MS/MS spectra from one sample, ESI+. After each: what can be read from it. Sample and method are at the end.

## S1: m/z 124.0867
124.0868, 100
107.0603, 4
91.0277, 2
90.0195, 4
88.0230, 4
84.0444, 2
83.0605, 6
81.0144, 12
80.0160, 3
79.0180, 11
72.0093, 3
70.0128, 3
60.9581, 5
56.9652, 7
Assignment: Best ion formula, uncertain: C6H10N3+. Retention 6.8 min.

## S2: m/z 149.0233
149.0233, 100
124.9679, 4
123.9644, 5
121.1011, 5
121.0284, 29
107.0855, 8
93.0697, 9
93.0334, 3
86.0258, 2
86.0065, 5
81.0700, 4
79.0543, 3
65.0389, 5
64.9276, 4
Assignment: Ion formula C8H5O3+; adduct and structure open. Retention 5.5 min.

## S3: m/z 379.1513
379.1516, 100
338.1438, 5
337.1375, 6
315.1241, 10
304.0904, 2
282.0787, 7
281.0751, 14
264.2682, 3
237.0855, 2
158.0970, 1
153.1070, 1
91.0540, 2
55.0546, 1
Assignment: Best ion formula, uncertain: C21H24NaO5+. Retention 5.9 min.

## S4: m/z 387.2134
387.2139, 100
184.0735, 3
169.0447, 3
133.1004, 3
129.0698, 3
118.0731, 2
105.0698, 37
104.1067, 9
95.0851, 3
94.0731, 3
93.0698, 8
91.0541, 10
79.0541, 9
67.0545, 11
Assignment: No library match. No confident formula. Low-mass fragments fit 129.0698 C10H9+, 105.0698 C8H9+, 104.1067 C5H14NO+, 95.0851 C7H11+, 93.0698 C7H9+, 91.0541 C7H7+, 79.0541 C6H7+, 67.0545 C5H7+. Retention 6.0 min.

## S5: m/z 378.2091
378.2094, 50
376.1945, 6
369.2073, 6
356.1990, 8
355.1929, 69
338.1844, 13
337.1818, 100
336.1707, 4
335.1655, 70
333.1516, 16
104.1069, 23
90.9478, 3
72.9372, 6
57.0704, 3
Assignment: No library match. No confident formula. Neutral losses: C2H7N to 333.1516. Low-mass fragments fit 104.1069 C5H14NO+. Retention 6.4 min.

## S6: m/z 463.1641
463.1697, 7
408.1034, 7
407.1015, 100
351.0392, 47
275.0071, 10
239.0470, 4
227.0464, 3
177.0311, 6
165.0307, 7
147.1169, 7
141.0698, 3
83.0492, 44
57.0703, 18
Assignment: Likely formula C20H32O8P2 ([M+H]+, ion C20H33O8P2+). Estimated probability 0.75. Retention 5.9 min.
Peaks:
  57.0703 = C4H9+
  83.0492 = C5H7O+
  147.1169 = C11H15+
  165.0307 = C5H10O4P+
  177.0311 = C6H10O4P+
  275.0071 = C6H13O8P2+ loss of C14H20
  351.0392 = C12H17O8P2+ loss of C8H16
  407.1015 = C16H25O8P2+ loss of C4H8
  463.1697 = C20H33O8P2+ precursor
Candidates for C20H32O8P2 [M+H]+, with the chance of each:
  COP1(=O)OCC2(CO1)COP(=O)(Oc1ccc(C(C)(C)C)cc1C(C)(C)C)OC2 (in silico) (0.16)
  none of these (0.84)

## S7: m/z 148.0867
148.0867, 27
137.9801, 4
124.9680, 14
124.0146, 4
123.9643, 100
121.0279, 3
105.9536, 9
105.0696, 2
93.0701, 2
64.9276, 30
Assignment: Best ion formula, uncertain: C8H10N3+. This spectrum alone may not be enough to confirm it. Some main peaks are unassigned, so the spectrum may be mixed. Retention 6.5 min.

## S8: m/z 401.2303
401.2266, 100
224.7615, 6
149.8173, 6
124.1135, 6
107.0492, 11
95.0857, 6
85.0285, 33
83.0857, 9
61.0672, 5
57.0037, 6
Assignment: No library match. No confident formula. Low-mass fragments fit 107.0492 C7H7O+, 95.0857 C7H11+, 85.0285 C4H5O2+, 83.0857 C6H11+. Retention 6.9 min.

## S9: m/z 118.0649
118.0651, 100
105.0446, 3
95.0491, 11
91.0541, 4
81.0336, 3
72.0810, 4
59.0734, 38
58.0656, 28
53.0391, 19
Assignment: Ion formula C8H8N+; adduct and structure open. Retention 7.0 min.

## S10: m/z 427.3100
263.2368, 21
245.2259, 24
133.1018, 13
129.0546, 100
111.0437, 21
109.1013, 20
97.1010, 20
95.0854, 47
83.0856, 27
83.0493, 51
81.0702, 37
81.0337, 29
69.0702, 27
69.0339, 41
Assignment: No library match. No confident formula. Low-mass fragments fit 133.1018 C10H13+, 129.0546 C6H9O3+, 109.1013 C8H13+, 97.1010 C7H13+, 95.0854 C7H11+, 83.0856 C6H11+, 83.0493 C5H7O+, 81.0702 C6H9+, 81.0337 C5H5O+, 69.0702 C5H9+, 69.0339 C4H5O+. Retention 5.3 min.

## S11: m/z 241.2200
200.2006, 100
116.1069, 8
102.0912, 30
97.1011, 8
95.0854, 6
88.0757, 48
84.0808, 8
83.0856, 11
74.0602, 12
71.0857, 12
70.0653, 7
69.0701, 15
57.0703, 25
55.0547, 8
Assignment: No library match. No confident formula. Retention 7.1 min.

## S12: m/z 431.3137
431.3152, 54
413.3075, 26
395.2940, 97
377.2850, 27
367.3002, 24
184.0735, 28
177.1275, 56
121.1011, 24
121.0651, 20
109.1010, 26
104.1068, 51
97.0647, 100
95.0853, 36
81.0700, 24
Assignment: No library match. No confident formula. Neutral losses: 2 H2O to 395.2940. Low-mass fragments fit 121.1011 C9H13+, 121.0651 C8H9O+, 109.1010 C8H13+, 104.1068 C5H14NO+, 97.0647 C6H9O+, 95.0853 C7H11+, 81.0700 C6H9+. Retention 6.3 min.

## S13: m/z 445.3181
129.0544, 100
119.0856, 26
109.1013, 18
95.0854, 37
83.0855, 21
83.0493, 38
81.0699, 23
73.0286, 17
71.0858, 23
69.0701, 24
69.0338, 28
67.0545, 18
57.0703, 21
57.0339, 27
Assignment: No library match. No confident formula. Low-mass fragments fit 129.0544 C6H9O3+, 119.0856 C9H11+, 109.1013 C8H13+, 95.0854 C7H11+, 83.0855 C6H11+, 83.0493 C5H7O+, 81.0699 C6H9+, 73.0286 C3H5O2+, 71.0858 C5H11+, 69.0701 C5H9+, 69.0338 C4H5O+, 67.0545 C5H7+, 57.0703 C4H9+, 57.0339 C3H5O+. Retention 5.3 min.

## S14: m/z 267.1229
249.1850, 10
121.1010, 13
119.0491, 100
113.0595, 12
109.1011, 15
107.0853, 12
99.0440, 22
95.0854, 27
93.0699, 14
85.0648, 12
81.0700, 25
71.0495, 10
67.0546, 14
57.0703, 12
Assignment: Likely formula C14H18O5 ([M+H]+, ion C14H19O5+). Estimated probability 0.86. Retention 5.7 min.
Peaks:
  57.0703 = C4H9+
  67.0546 = C5H7+
  71.0495 = C4H7O+ loss of C10H12O4
  81.0700 = C6H9+ loss of C8H10O5
  85.0648 = C5H9O+ loss of C9H10O4
  93.0699 = C7H9+ loss of C7H10O5
  95.0854 = C7H11+ loss of C7H8O5
  99.0440 = C5H7O2+ loss of C9H12O3
  107.0853 = C8H11+ loss of C6H8O5
  109.1011 = C8H13+ loss of C6H6O5
  113.0595 = C6H9O2+ loss of C8H10O3
  119.0491 = C8H7O+ loss of C6H12O4
  121.1010 = C9H13+ loss of C5H6O5

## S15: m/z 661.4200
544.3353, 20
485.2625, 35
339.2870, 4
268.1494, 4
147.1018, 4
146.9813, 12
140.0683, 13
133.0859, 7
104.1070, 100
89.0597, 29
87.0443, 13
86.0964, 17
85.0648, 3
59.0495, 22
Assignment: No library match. No confident formula. Low-mass fragments fit 133.0859 C6H13O3+, 104.1070 C5H14NO+, 89.0597 C4H9O2+, 87.0443 C4H7O2+, 86.0964 C5H12N+, 59.0495 C3H7O+. Retention 6.4 min.

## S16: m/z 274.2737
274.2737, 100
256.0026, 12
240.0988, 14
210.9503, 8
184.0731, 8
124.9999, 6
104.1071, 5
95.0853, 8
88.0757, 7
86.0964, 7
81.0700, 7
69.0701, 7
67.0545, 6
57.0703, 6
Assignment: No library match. No confident formula. Low-mass fragments fit 104.1071 C5H14NO+, 88.0757 C4H10NO+, 86.0964 C5H12N+, 69.0701 C5H9+, 67.0545 C5H7+, 57.0703 C4H9+. Retention 5.8 min.

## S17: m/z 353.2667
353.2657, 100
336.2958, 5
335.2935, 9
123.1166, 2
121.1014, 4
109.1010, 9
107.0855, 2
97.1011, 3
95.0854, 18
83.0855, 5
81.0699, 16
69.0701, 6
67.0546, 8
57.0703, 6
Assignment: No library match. No confident formula. Low-mass fragments fit 123.1166 C9H15+, 121.1014 C9H13+, 109.1010 C8H13+, 107.0855 C8H11+, 97.1011 C7H13+, 95.0854 C7H11+, 83.0855 C6H11+, 81.0699 C6H9+, 69.0701 C5H9+, 67.0546 C5H7+, 57.0703 C4H9+. Retention 6.7 min.

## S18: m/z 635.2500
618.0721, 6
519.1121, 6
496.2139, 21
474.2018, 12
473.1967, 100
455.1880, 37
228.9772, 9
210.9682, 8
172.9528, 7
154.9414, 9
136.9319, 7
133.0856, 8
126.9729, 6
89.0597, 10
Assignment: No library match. No confident formula. Neutral losses: C6H10O5 to 473.1967, C6H12O6 to 455.1880. Low-mass fragments fit 133.0856 C6H13O3+, 89.0597 C4H9O2+. Retention 5.9 min.

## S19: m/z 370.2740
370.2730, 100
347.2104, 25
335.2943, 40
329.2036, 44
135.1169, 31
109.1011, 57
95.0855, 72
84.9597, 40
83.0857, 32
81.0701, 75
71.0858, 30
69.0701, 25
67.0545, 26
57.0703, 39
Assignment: Best ion formula, uncertain: C24H36NO2+. This ion alone may not settle the call. Estimated probability 0.72. Retention 6.8 min.
Peaks:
  57.0703 = C4H9+
  67.0545 = C5H7+
  69.0701 = C5H9+
  71.0858 = C5H11+
  81.0701 = C6H9+
  83.0857 = C6H11+
  95.0855 = C7H11+
  109.1011 = C8H13+
  135.1169 = C10H15+
  370.2730 = C24H36NO2+ precursor

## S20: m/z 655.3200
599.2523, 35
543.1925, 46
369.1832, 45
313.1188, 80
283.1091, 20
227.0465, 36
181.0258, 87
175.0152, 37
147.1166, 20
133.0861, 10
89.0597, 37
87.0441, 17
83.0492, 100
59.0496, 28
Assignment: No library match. No confident formula. Low-mass fragments fit 147.1166 C11H15+, 133.0861 C6H13O3+, 89.0597 C4H9O2+, 87.0441 C4H7O2+, 83.0492 C5H7O+, 59.0496 C3H7O+. Retention 7.1 min.

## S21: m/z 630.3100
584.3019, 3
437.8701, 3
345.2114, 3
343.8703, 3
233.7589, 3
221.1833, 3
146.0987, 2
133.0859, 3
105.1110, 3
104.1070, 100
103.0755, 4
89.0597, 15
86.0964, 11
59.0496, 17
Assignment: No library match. No confident formula. Low-mass fragments fit 104.1070 C5H14NO+, 89.0597 C4H9O2+, 86.0964 C5H12N+, 59.0496 C3H7O+. Retention 6.3 min.

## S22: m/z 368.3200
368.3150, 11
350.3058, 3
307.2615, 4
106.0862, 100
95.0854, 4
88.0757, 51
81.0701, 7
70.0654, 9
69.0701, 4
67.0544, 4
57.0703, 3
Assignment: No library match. No confident formula. Low-mass fragments fit 106.0862 C4H12NO2+, 88.0757 C4H10NO+, 81.0701 C6H9+, 70.0654 C4H8N+. Retention 6.8 min.

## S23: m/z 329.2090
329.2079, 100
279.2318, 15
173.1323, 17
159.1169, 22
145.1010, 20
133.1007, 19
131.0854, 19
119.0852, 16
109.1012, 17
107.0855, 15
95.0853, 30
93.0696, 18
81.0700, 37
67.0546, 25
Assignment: Best ion formula, uncertain: C19H30NaO3+. This ion alone may not settle the call. Estimated probability 0.80. Retention 6.7 min.
Peaks:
  67.0546 = C5H7+
  81.0700 = C6H9+
  93.0696 = C7H9+
  95.0853 = C7H11+
  107.0855 = C8H11+
  109.1012 = C8H13+
  119.0852 = C9H11+
  131.0854 = C10H11+ loss of C9H19NaO3
  133.1007 = C10H13+ loss of C9H17NaO3
  145.1010 = C11H13+ loss of C8H17NaO3
  159.1169 = C12H15+ loss of C7H15NaO3
  173.1323 = C13H17+ loss of C6H13NaO3
  329.2079 = C19H30NaO3+ precursor

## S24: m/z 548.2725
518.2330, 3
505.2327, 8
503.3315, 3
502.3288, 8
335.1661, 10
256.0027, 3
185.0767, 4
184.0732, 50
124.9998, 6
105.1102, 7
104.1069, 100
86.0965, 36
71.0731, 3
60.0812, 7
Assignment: Tentatively the lipid LPE 22:6 (C27H44NO7P, [M+Na]+). A better scan would help confirm this. Estimated probability 0.52. Retention 6.0 min.
Peaks:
  60.0812 = C3H10N+
  86.0965 = C5H12N+
  104.1069 = C5H14NO+
  505.2327 = C25H39NaO7P+ loss of C2H5N

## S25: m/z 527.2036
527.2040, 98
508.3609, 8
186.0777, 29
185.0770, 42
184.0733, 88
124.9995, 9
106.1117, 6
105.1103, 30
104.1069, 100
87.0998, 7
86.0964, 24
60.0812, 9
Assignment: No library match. No confident formula. Low-mass fragments fit 104.1069 C5H14NO+, 86.0964 C5H12N+, 60.0812 C3H10N+. Retention 6.9 min.

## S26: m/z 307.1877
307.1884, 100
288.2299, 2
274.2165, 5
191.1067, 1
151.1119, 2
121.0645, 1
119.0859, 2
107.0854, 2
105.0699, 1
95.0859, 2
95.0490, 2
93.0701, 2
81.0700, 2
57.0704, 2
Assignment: Best ion formula, uncertain: C16H28NaO4+. A better scan would help confirm this. Estimated probability 0.70. Retention 5.3 min.
Peaks:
  57.0704 = C4H9+
  81.0700 = C6H9+
  93.0701 = C7H9+
  95.0490 = C6H7O+
  95.0859 = C7H11+
  105.0699 = C8H9+
  107.0854 = C8H11+
  119.0859 = C9H11+ loss of C7H17NaO4
  121.0645 = C8H9O+ loss of C8H19NaO3
  151.1119 = C10H15O+ loss of C6H13NaO3
  307.1884 = C16H28NaO4+ precursor
Candidates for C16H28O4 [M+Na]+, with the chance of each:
  4-dodec-1-enoxy-4-oxobutanoic acid, CCCCCCCCCCC=COC(=O)CCC(=O)O (0.10)
  1,4-dioxacyclooctadecane-5,18-dione, O=C1CCCCCCCCCCCCC(=O)OCCO1 (0.03)
  none of these (0.87)

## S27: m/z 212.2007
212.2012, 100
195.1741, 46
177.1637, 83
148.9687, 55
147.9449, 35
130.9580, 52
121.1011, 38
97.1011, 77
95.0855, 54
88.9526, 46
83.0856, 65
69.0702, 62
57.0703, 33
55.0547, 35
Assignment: Tentatively the lipid FA 13:1 amide (C13H25NO, [M+H]+). Estimated probability 0.56. Retention 7.0 min.
Peaks:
  55.0547 = C4H7+ loss of C9H19NO
  57.0703 = C4H9+ loss of C9H17NO
  69.0702 = C5H9+ loss of C8H17NO
  83.0856 = C6H11+ loss of C7H15NO
  95.0855 = C7H11+ loss of C6H15NO
  97.1011 = C7H13+ loss of C6H13NO
  177.1637 = C13H21+ loss of H2O + NH3
  195.1741 = C13H23O+ loss of NH3
  212.2012 = C13H26NO+ precursor

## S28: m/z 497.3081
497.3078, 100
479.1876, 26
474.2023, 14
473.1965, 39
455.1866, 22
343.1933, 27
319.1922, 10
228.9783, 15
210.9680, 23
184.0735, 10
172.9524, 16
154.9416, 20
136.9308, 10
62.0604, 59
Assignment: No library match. No confident formula. Low-mass fragments fit 62.0604 C2H8NO+. Retention 6.0 min.

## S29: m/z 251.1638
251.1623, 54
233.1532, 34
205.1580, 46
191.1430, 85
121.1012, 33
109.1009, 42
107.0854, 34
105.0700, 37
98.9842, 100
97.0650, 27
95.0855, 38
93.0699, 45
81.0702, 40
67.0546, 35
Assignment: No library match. No confident formula. Neutral losses: H2O to 233.1532, CH2O2 to 205.1580, C2H4O2 to 191.1430. Low-mass fragments fit 121.1012 C9H13+, 109.1009 C8H13+, 107.0854 C8H11+, 105.0700 C8H9+, 97.0650 C6H9O+, 95.0855 C7H11+, 93.0699 C7H9+, 81.0702 C6H9+, 67.0546 C5H7+. Retention 5.3 min.

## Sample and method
Source: Mus musculus
Mass spectrometer: Q Exactive
Preparation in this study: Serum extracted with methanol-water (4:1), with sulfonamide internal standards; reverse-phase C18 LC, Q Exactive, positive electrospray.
Treatment: sleep deprivation
Method: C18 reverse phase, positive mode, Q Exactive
Strain: C57BL/6N
Extract: methanol-water (4:1)
Material: serum
Data set: ONR Primary - plasma
